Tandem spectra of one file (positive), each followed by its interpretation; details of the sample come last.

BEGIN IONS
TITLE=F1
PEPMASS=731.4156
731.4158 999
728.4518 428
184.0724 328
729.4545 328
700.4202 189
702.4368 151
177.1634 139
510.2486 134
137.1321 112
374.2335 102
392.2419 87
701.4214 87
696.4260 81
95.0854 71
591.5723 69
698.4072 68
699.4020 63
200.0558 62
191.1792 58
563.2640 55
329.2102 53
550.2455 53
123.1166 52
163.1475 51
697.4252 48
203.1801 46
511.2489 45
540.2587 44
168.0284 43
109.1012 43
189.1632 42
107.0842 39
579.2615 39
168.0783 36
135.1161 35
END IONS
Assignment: Neutral losses: H2S to 697.4252. Small ions: 163.1475 C12H19+, 123.1166 C9H15+, 95.0854 C7H11+. It comes off at 929 s.

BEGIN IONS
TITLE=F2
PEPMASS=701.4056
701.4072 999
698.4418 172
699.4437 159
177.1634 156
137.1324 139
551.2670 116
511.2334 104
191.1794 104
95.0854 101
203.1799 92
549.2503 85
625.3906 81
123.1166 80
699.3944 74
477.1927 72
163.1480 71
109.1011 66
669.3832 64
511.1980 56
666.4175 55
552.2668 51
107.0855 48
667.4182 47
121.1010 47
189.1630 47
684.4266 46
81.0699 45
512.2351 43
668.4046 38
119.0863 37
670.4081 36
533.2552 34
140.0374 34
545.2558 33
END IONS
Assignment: Neutral losses: H2S to 667.4182. Small ions: 163.1480 C12H19+, 123.1166 C9H15+, 95.0854 C7H11+. It comes off at 937 s.

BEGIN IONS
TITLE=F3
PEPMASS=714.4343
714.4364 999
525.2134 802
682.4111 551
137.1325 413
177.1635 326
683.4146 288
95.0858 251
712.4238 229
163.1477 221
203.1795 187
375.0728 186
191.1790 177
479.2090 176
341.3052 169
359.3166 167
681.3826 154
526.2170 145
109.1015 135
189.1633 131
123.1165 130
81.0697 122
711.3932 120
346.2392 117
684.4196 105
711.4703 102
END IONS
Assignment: Small ions: 163.1477 C12H19+, 109.1015 C8H13+, 95.0858 C7H11+. It comes off at 938 s.

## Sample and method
Organism or sample type: Ircinia (sponge)
Study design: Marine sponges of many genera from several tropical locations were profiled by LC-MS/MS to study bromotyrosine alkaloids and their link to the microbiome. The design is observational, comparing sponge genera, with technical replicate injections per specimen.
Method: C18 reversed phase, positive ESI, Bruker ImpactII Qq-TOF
Setting: Solomon Islands
Extract: dichloromethane-methanol (1:1)
Material: frozen sponge tissue
Study: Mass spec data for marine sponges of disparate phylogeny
